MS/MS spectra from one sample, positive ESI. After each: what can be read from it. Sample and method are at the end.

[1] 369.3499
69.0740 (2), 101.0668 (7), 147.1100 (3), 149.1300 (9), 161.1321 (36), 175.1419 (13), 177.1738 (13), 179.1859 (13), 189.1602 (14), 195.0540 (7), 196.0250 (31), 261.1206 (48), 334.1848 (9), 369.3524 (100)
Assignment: Ion formula probably C27H45+. A better scan would help confirm this. RT = 8.6 min

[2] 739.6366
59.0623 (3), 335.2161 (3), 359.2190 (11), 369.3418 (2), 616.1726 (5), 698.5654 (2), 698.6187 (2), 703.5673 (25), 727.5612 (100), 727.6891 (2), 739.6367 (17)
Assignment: Ion formula probably C47H83N2O4+. This ion alone may not settle the call. Much of the strong signal is not assigned to this ion. RT = 8.7 min

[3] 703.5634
149.0228 (54, C8H5O3+), 167.0323 (4, C6H8NaO4+), 184.0701 (1), 279.1581 (4), 335.2184 (8, C18H32NaO4+), 369.3547 (4), 391.2827 (11), 703.5624 (100, C45H76NaO4+ (precursor))
Assignment: Ion formula probably C45H76NaO4+. A better scan would help confirm this. RT = 8.8 min

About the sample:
Organism or sample type: Mus musculus
Preparation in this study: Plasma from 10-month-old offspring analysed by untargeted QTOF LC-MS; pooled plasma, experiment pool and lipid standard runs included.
Treatment: maternal Mediterranean high-fat diet, no BPA
Time: 10 months
Material: plasma
Project: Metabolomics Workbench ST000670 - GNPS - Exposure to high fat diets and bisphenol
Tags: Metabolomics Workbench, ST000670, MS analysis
